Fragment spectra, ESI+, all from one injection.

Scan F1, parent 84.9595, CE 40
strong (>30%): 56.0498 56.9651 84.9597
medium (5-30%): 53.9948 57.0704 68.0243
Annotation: Mass differences fit CO to 56.9651. It comes off at 6.8 min.

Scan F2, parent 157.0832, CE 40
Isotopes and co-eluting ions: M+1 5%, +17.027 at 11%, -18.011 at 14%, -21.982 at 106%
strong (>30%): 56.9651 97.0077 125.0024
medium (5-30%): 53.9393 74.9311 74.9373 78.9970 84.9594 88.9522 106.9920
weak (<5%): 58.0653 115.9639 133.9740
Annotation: Ion formula C6H14NaO3+; adduct and structure open. This ion alone may not settle the call. Much of the strong signal is not assigned to this ion. It comes off at 6.9 min.

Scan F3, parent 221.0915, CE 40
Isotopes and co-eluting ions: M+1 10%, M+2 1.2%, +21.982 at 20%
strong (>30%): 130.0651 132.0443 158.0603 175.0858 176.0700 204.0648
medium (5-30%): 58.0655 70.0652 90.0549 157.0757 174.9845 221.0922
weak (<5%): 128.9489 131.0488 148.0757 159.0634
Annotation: Tentatively Oxindolylalanine, NC(CC1C(=O)Nc2ccccc21)C(=O)O (C11H12N2O3, [M+H]+). Confidence 0.58. It comes off at 6.9 min.
Possible structures for C11H12N2O3 [M+H]+ (probability): 0.58 Oxindolylalanine, NC(CC1C(=O)Nc2ccccc21)C(=O)O; 0.04 2-amino-3-(5-hydroxy-1H-indol-4-yl)propanoic acid, NC(Cc1c(O)ccc2[nH]ccc12)C(=O)O; 0.03 3-(4-oxo-2,3-dihydro-1H-quinazolin-2-yl)propanoic acid, O=C(O)CCC1NC(=O)c2ccccc2N1; 0.35 none of these
Peak assignments: 221.0922: C11H13N2O3+ precursor; 204.0648: C11H10NO3+ loss of NH3; 176.0700: C10H10NO2+ loss of CH3NO; 175.0858: C10H11N2O+ loss of CH2O2; 158.0603: C10H8NO+ loss of CH5NO2; 157.0757: C10H9N2+ loss of CH2O2 + H2O; 148.0757: C9H10NO+ loss of C2H3NO2; 132.0443: C8H6NO+ loss of C3H7NO2; 130.0651: C9H8N+ loss of C2H5NO3; 90.0549: C3H8NO2+; 70.0652: C4H8N+; 58.0655: C3H8N+

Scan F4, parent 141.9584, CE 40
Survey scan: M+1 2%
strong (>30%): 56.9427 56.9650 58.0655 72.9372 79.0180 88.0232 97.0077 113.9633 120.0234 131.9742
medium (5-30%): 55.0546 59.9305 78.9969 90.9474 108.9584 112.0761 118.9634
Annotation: Reads as iron adduct ion (FeC3H4NO2+). This scan alone may not settle the call. Confidence 0.93. It comes off at 6.9 min.

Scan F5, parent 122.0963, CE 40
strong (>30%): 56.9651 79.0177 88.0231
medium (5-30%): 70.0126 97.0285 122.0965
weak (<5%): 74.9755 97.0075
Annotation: Best ion formula, uncertain: C8H12N+. The call may need more than this one scan. Much of the strong signal is not assigned to this ion. The spectrum may be mixed. It comes off at 6.9 min.

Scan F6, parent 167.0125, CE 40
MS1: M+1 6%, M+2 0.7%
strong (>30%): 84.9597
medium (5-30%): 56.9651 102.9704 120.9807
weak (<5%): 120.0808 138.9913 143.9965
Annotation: Reads as calcium adduct ion (CaC5H7N2O2+). Confidence 0.75. It comes off at 6.9 min.

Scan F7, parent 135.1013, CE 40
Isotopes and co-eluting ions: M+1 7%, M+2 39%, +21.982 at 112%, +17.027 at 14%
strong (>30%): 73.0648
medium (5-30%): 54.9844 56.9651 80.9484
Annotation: C6H15O3+; most likely C6H14O3 as [M+H]+. No structure assigned. Class: Organooxygen compounds. Confidence 0.77. It comes off at 7.0 min.
Possible structures for C6H14O3 [M+H]+ (probability): 0.41 2-(2-Ethoxyethoxy)ethanol, CCOCCOCCO; 0.59 none of these
Peak assignments: 73.0648: C4H9O+ loss of C2H6O2

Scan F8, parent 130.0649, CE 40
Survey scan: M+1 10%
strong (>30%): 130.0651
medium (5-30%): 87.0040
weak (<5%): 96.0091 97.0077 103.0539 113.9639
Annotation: Mass differences fit HCN to 103.0539. It comes off at 7.0 min.

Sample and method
Sample origin: Canis lupus familiaris
Instrument: Thermo Q Exactive Orbitrap
Sample metadata: material: serum; chromatography: Reversed phase; ACE Excel 2 C18-PFP (100 x 2.1mm, 2um)
Data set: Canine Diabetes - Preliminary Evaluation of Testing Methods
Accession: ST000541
